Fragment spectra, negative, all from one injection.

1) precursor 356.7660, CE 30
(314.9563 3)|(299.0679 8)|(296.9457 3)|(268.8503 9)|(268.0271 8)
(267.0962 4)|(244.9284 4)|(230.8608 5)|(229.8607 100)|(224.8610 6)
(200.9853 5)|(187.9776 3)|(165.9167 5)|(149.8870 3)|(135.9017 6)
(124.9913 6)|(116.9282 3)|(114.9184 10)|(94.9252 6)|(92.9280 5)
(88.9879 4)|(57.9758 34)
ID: Likely inorganic or metal-containing ion. Confidence 0.65.

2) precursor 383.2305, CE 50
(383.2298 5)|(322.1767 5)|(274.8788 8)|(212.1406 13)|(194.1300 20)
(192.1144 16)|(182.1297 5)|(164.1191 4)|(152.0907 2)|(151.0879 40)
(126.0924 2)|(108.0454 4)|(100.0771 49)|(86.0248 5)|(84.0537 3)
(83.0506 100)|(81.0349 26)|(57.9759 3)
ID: Candidate ion formulas, none certain: C18H31N4O5- 0.24. Small ions: 151.0879 C8H11N2O-, 100.0771 C5H10NO-, 83.0506 C5H7O-, 81.0349 C5H5O-.

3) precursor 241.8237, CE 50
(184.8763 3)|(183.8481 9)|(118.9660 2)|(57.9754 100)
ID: Likely inorganic or metal-containing ion. Confidence 0.65.

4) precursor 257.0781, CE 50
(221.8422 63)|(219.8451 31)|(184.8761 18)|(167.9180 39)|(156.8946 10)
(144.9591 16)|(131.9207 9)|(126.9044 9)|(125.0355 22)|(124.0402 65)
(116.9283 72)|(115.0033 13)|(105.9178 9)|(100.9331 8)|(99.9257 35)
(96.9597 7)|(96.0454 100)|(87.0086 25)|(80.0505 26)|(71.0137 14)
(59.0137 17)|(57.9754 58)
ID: [M-H]- of C10H14N2O6; a weak lead is 5-Methyluridine, Cc1cn(C2OC(CO)C(O)C2O)c(=O)[nH]c1=O or something close to it. Some main peaks are unassigned, so the spectrum may be mixed.

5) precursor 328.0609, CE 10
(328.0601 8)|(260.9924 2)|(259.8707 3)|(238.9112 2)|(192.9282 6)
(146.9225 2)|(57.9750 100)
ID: Likely inorganic or metal-containing ion. Confidence 0.80.

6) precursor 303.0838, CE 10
(303.0835 3) <C11H15N2O8- (precursor)>|(258.0815 9)|(257.0778 100) <C10H13N2O6- (CH2O2 lost)>|(188.9490 2)|(125.0355 2)
ID: Composition C11H15N2O8-; not identified further. A better scan would help confirm this. Confidence 0.97.

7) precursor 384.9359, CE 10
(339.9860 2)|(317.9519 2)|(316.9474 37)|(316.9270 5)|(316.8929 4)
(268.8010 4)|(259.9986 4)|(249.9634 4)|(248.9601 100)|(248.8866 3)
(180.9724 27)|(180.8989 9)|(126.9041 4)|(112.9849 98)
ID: Reads as salt cluster ion (C6O6F9Na2-). Confidence 0.96.

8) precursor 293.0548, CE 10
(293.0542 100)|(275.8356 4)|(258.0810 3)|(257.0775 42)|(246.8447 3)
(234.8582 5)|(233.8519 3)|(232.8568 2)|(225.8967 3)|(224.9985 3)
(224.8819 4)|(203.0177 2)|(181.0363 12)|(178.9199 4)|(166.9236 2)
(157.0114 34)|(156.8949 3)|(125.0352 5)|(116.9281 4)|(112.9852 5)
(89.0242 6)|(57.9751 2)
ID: Composition C10H14ClN2O6-; not identified further. This ion alone may not settle the call.

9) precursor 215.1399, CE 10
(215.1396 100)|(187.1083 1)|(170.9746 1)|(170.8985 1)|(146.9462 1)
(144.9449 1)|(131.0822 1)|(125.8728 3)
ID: Precursor loses C2H4 to 187.1083. Small ions: 131.0822 C5H11N2O2-.

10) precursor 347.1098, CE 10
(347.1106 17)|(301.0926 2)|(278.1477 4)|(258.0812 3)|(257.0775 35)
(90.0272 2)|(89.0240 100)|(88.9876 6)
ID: Candidate ion formulas, none certain: C13H19N2O9- 0.79. Assuming C13H19N2O9-: assigned ions: 257.0775 C10H13N2O6-, 89.0240 C3H5O3-, 88.9876 C2HO4-.

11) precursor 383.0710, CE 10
(383.0702 26) <C13H16N2NaO10- (precursor)>|(337.0669 5)|(337.0183 9) <C12H10NaO10- (CH6N2 lost)>|(336.8548 3)|(315.8616 3)
(315.0366 7)|(315.0018 3)|(314.9300 3)|(314.8550 2)|(295.8688 5)
(266.8030 3)|(247.0127 2)|(178.9931 2)|(178.9195 3)|(112.9848 100) <C2H2NaO4->
(68.9948 5) <CH2NaO2->
ID: Best ion formula, uncertain: C13H16N2NaO10-. This ion alone may not settle the call. Confidence 0.69.

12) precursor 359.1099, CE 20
(312.8935 2)|(299.0679 2)|(291.8832 5)|(272.9235 3)|(269.0773 3)
(247.8934 7)|(226.9313 4)|(221.0045 4) <C5H5N2O8- (C9H14O lost)>|(220.9305 7)|(203.9033 6)
(199.9406 2)|(164.9266 3)|(154.9954 4)|(138.0383 3)|(137.0351 57) <C6H5N2O2->
(135.9015 3)|(101.0238 14) <C4H5O3->|(90.0269 2)|(89.0238 100) <C3H5O3->|(88.9874 6) <C2HO4->
ID: Best ion formula, uncertain: C14H19N2O9-. Confidence 0.54.
Chance of each structure for C14H20N2O9 [M-H]-: Acalyphin, COC1=CC(=O)N(C)C(O)C1(C#N)OC1OC(CO)C(O)C(O)C1O 13%; other 87%

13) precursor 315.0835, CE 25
(257.0774 2)|(200.8804 2)|(138.0382 5)|(137.0350 100) <C6H5N2O2- (C6H10O6 lost)>|(57.9750 7)
ID: Best ion formula, uncertain: C12H15N2O8-. Confidence 0.73.

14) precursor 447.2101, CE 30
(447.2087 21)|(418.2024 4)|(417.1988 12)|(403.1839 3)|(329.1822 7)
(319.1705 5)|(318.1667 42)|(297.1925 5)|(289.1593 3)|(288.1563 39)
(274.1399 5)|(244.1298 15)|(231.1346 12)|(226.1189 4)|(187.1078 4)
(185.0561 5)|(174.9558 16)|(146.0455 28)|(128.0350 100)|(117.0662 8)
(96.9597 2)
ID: Precursor loses CH2O to 417.1988, C5H7NO3 to 318.1667, C8H13NO5 to 244.1298. Small ions: 128.0350 C5H6NO3-, 117.0662 C4H9N2O2-.

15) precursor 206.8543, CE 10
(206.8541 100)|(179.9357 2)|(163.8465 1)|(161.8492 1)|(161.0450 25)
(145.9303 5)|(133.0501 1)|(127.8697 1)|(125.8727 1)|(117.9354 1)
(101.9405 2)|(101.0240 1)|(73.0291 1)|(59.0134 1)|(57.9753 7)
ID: Likely inorganic or metal-containing ion. Confidence 0.80.

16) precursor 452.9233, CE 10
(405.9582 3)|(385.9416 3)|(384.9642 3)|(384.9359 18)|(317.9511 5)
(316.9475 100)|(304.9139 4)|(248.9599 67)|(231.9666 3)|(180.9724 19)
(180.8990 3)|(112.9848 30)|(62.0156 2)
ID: Likely inorganic or metal-containing ion. Confidence 0.80.

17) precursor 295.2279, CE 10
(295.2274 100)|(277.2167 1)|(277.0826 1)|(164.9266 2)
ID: Ion C18H31O3-, likely [M-H]- of C18H32O3; structure open.

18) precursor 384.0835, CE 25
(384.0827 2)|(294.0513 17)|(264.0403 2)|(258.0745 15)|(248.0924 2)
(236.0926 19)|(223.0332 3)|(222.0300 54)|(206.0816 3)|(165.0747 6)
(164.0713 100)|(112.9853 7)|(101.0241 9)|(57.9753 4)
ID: Precursor loses C6H10O5 to 222.0300. Small ions: 101.0241 C4H5O3-.

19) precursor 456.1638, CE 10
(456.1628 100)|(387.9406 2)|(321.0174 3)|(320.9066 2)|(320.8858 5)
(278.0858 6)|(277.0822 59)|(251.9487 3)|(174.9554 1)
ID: Unknown.

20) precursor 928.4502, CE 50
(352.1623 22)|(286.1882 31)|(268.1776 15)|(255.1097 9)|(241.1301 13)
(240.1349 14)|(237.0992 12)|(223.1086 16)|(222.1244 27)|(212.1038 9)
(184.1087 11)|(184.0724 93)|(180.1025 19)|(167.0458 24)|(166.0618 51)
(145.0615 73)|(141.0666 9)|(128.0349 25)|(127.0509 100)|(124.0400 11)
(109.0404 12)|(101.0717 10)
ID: Small ions: 145.0615 C5H9N2O3-, 141.0666 C6H9N2O2-, 128.0349 C5H6NO3-, 127.0509 C5H7N2O2-, 124.0400 C6H6NO2-, 109.0404 C5H5N2O-, 101.0717 C4H9N2O-.

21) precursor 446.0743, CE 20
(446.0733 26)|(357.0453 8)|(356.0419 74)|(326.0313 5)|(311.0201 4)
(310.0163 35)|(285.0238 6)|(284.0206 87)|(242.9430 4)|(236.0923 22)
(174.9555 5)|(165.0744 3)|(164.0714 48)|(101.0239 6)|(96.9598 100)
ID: Candidate ion formulas, none certain: C21H20NO6S2- 0.30. Precursor loses C6H10O5 to 284.0206. Small ions: 101.0239 C4H5O3-.

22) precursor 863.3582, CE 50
(366.1886 7)|(283.1523 11) <C11H19N6O3->|(238.1309 12) <C10H16N5O2->|(238.0833 12)|(224.1033 7) <C10H14N3O3->
(210.0876 8) <C9H12N3O3->|(196.1091 14) <C9H14N3O2->|(194.0929 10) <C9H12N3O2->|(193.0613 9) <C9H9N2O3->|(187.1082 8) <C8H15N2O3->
(186.1243 11) <C8H16N3O2->|(184.0721 8) <C7H10N3O3->|(173.1039 9) <C6H13N4O2->|(169.0980 16) <C8H13N2O2->|(167.0822 18) <C8H11N2O2->
(167.0459 32) <C7H7N2O3->|(153.0667 11) <C7H9N2O2->|(132.0294 8) <C4H6NO4->|(130.0867 10) <C6H12NO2->|(128.0350 100) <C5H6NO3->
(127.0509 31) <C5H7N2O2->|(115.0033 11) <C4H3O4->
ID: Best ion formula, uncertain: C41H51N8O13-. Confidence 0.81.

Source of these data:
Source given for the study: Homo sapiens
Project: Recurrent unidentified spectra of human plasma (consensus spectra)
